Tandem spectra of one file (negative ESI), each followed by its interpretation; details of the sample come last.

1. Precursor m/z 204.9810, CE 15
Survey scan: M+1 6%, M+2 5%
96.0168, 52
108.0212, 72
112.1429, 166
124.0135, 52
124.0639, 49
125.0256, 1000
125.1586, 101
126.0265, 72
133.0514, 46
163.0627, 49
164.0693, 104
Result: Best ion formula, uncertain: C6H5O6S-. RT 1.5 min.
Candidates for C6H6O6S [M-H]-, with the chance of each: Pyrogallol-2-O-sulfate, O=S(=O)(O)Oc1c(O)cccc1O 0.14; Pyrogallol-1-O-sulphate, O=S(=O)(O)Oc1cccc(O)c1O 0.07; O=S(=O)(O)Oc1cc(O)cc(O)c1 0.06; 3-Hydroxy-2-methyl-4-pyrone sulfate, Cc1occc(=O)c1OS(=O)(=O)O 0.05; not listed 0.68
Assigned peaks: 125.0256 = C6H5O3-

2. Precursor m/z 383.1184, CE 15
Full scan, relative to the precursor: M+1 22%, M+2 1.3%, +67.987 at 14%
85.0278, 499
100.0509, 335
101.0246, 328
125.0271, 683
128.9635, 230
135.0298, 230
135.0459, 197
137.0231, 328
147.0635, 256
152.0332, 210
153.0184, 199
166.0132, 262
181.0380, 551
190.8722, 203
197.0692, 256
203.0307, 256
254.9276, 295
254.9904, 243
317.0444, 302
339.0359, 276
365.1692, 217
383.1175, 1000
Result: Best ion formula, uncertain: C14H23O12-. This scan alone may not settle the call. Some main peaks are unassigned, so the spectrum may be mixed. RT 1.5 min.

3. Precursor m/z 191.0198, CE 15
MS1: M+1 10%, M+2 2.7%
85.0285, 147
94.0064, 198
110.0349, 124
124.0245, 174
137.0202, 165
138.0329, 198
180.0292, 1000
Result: Best ion formula, uncertain: C6H7O7-. This scan alone may not settle the call. Some main peaks are unassigned, so the spectrum may be mixed. RT 1.5 min.

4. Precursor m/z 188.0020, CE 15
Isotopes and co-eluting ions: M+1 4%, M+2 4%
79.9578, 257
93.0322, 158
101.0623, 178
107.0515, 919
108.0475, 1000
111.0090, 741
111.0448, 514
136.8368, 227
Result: The ion is C6H6NO4S-. This scan alone may not settle the call. Some main peaks are unassigned, so the spectrum may be mixed. RT 1.5 min.

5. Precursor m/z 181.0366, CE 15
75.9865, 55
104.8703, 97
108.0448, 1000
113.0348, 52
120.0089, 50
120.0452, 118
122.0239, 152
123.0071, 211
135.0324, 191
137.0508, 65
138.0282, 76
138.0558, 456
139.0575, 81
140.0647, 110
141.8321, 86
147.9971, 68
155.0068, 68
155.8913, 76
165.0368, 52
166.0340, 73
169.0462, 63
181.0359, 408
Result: The ion is C6H5N4O3-. This scan alone may not settle the call. RT 1.6 min.
Assigned peaks: 113.0348 = C4H5N2O2-; 135.0324 = C5H3N4O-; 181.0359 = C6H5N4O3- (precursor)

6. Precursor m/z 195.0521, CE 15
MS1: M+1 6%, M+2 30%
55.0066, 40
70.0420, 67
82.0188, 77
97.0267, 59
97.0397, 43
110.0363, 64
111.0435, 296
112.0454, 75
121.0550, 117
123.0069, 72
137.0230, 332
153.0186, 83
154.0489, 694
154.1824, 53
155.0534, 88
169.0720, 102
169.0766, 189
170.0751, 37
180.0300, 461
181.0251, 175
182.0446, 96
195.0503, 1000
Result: Ranked ion formulas (unconfirmed): C7H7N4O3-, score 0.81. Top candidate: [M-H]- of C7H8N4O3. Under C7H7N4O3-: fragment formulas: 110.0363 C4H4N3O-, 97.0397 C4H5N2O-. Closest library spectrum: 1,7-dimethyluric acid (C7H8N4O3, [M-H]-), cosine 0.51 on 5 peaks; too weak to name it. RT 1.6 min.

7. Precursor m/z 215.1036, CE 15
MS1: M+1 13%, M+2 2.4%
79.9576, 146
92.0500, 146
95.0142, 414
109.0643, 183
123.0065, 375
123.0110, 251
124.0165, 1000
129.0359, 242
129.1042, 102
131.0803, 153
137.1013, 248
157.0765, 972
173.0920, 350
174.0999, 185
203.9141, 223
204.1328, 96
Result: The ion is C9H15N2O4-. This scan alone may not settle the call. Some main peaks are unassigned, so the spectrum may be mixed. RT 1.6 min.

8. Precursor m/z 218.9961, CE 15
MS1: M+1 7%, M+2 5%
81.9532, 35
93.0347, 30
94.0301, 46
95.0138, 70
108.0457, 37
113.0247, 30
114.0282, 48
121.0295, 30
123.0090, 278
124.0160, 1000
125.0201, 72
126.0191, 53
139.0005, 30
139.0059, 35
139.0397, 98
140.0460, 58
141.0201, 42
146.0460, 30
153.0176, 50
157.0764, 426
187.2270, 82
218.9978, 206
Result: Ion C7H7O6S-, likely [M-H]- of C7H8O6S; structure open. Class: Organic sulfuric acids and derivatives. This scan alone may not settle the call. RT 1.7 min.
Candidates for C7H8O6S [M-H]-, with the chance of each: Methylpyrogallol sulfate 1, COc1cccc(O)c1OS(=O)(=O)O 0.04; Methylpyrogallol sulfate 2, COc1cccc(OS(=O)(=O)O)c1O 0.04; 2-methylpyrogallol sulfate, COc1c(O)cccc1OS(=O)(=O)O 0.04; not listed 0.88
Assigned peaks: 95.0138 = C5H3O2-; 139.0397 = C7H7O3-; 141.0201 = C6H5O4-; 218.9978 = C7H7O6S- (precursor)

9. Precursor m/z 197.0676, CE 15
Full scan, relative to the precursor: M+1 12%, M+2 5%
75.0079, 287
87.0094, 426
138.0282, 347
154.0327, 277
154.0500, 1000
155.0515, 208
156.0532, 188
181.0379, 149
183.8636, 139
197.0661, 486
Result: Ion C7H9N4O3-, likely [M-H]- of C7H10N4O3; structure open. This scan alone may not settle the call. RT 1.7 min.
Candidates for C7H10N4O3 [M-H]-, with the chance of each: CN(C=O)c1c(N)[nH]c(=O)n(C)c1=O 0.05; CNc1[nH]c(=O)[nH]c(=O)c1N(C)C=O 0.05; 6-Amino-5-(N-methylformylamino)-1-methyluracil, CN(C=O)c1c(N)n(C)c(=O)[nH]c1=O 0.04; 6-Amino-5-formamido-1,3-dimethyluracil, Cn1c(N)c(NC=O)c(=O)n(C)c1=O 0.03; not listed 0.83
Assigned peaks: 75.0079 = C2H3O3-; 87.0094 = C3H3O3-; 181.0379 = C6H5N4O3-; 197.0661 = C7H9N4O3- (precursor)

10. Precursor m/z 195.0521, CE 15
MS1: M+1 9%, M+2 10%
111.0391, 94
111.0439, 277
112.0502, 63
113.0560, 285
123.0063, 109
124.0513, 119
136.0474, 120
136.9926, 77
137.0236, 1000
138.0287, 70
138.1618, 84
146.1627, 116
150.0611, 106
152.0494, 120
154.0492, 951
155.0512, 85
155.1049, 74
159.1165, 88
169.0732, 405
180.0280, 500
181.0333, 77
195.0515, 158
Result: The ion is C7H7N4O3-. This scan alone may not settle the call. RT 1.8 min.

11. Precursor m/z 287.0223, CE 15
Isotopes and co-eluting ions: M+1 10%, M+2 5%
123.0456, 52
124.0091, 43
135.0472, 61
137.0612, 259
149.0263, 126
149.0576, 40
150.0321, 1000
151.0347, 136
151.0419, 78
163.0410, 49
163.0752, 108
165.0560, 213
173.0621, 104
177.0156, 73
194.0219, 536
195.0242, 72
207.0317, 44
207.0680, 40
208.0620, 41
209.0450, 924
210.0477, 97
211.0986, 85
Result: Best ion formula, uncertain: C11H11O7S-. RT 2.3 min.
Assigned peaks: 123.0456 = C7H7O2-; 137.0612 = C8H9O2-; 163.0410 = C9H7O3-; 163.0752 = C10H11O2-; 165.0560 = C9H9O3-; 207.0680 = C11H11O4-; 209.0450 = C10H9O5-

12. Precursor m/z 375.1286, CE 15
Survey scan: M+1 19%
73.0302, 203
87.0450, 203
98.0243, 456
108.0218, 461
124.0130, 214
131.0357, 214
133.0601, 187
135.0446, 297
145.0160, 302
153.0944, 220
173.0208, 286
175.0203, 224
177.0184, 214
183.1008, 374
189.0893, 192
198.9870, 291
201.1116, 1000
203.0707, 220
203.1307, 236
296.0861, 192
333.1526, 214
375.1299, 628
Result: Best ion formula, uncertain: C16H23O10-. This scan alone may not settle the call. RT 2.3 min.

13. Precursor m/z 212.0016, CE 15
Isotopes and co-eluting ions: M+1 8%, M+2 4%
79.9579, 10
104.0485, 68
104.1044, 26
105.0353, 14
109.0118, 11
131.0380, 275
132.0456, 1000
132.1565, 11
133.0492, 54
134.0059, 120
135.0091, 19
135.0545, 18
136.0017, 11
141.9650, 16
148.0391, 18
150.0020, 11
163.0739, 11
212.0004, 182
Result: Tentatively Indoxyl sulfate, O=S(=O)(O)Oc1c[nH]c2ccccc12 (C8H7NO4S, [M-H]-). RT 2.6 min.
Candidates for C8H7NO4S [M-H]-, with the chance of each: Indoxyl sulfate, O=S(=O)(O)Oc1c[nH]c2ccccc12 0.55; not listed 0.45
Assigned peaks: 132.0456 = C8H6NO-; 134.0059 = C7H4NS-; 212.0004 = C8H6NO4S- (precursor)

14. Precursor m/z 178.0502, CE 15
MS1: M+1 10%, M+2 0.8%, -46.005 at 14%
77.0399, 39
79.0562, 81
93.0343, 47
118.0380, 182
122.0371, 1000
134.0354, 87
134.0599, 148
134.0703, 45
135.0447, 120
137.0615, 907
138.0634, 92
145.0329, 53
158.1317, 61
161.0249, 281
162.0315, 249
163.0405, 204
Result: The ion is C9H8NO3-. This scan alone may not settle the call. RT 2.6 min.
Assigned peaks: 79.0562 = C6H7-; 93.0343 = C6H5O-; 134.0599 = C8H8NO-; 135.0447 = C8H7O2-; 161.0249 = C9H5O3-

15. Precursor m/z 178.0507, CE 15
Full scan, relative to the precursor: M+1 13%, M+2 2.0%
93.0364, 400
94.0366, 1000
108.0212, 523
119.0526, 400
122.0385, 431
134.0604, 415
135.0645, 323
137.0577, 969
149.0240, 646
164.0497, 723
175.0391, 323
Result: Best ion formula, uncertain: C9H8NO3-. Some main peaks are unassigned, so the spectrum may be mixed. RT 2.7 min.

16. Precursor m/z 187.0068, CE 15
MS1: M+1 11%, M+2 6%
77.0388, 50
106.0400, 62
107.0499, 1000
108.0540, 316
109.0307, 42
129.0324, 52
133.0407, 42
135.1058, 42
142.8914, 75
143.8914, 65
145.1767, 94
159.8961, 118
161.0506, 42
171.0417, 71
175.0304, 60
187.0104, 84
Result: Ion C7H7O4S-, likely [M-H]- of C7H8O4S; structure open. RT 3.3 min.
Candidates for C7H8O4S [M-H]-, with the chance of each: p-Cresol sulfate, Cc1ccc(OS(=O)(=O)O)cc1 0.16; not listed 0.84
Assigned peaks: 77.0388 = C6H5-; 107.0499 = C7H7O-; 109.0307 = C6H5O2-

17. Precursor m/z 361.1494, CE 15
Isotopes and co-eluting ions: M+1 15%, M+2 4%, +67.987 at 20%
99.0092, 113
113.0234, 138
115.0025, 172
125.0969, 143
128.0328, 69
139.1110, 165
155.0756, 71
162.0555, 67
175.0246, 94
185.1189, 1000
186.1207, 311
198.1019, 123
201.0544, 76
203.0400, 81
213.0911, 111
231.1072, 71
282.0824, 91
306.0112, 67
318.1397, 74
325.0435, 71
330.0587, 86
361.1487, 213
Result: Best ion formula, uncertain: C16H25O9-. RT 3.3 min.
Assigned peaks: 99.0092 = C4H3O3-; 113.0234 = C5H5O3-; 115.0025 = C4H3O4-; 125.0969 = C8H13O-; 175.0246 = C6H7O6-; 185.1189 = C10H17O3-; 203.0400 = C4H11O9-; 213.0911 = C14H13O2-; 361.1487 = C16H25O9- (precursor)

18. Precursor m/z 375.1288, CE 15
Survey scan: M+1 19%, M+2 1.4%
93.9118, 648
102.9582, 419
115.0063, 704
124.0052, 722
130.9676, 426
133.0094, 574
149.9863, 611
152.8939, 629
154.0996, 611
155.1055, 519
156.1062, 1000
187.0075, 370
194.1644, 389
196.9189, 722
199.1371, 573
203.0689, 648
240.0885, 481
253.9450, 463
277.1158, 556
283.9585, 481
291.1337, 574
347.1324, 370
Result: Best ion formula, uncertain: C16H23O10-. This scan alone may not settle the call. Some main peaks are unassigned, so the spectrum may be mixed. RT 3.3 min.

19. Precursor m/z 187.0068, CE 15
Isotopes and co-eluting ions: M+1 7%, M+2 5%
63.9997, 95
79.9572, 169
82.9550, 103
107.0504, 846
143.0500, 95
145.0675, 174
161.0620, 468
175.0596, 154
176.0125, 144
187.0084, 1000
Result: Tentatively p-Cresol sulfate, Cc1ccc(OS(=O)(=O)O)cc1 (C7H8O4S, [M-H]-). RT 3.4 min.

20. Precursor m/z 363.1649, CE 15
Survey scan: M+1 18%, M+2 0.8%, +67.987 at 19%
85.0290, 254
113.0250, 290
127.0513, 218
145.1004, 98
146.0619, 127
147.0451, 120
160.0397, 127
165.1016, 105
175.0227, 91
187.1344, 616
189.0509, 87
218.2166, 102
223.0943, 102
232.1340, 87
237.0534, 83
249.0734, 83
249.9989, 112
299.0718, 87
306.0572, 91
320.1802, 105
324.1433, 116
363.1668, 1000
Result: Best ion formula, uncertain: C16H27O9-. RT 3.5 min.

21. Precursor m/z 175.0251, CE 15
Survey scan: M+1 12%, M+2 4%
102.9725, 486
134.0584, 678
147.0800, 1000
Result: Best ion formula, uncertain: C6H7O6-. May be an in-source fragment. Some main peaks are unassigned, so the spectrum may be mixed. RT 3.5 min.

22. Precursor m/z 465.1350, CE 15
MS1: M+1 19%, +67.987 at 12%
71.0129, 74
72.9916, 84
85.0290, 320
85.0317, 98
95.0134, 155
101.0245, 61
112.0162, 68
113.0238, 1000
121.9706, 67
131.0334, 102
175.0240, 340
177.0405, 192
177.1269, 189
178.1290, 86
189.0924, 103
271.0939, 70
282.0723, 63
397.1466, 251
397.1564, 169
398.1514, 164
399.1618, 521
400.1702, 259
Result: Ion C20H26NaO11-, likely [M-H+HCOONa]- of C19H26O9; structure open. This ion alone may not settle the call. RT 3.9 min.
Assigned peaks: 72.9916 = H2NaO3-; 85.0290 = C4H5O2-; 95.0134 = C5H3O2-; 101.0245 = C4H5O3-; 113.0238 = C5H5O3-; 131.0334 = C3H8NaO4-; 177.0405 = C6H9O6-; 177.1269 = C10H18NaO-; 189.0924 = C12H13O2-; 271.0939 = C14H16NaO4-

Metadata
Mass spectrometer: Waters SYNAPT G2-S
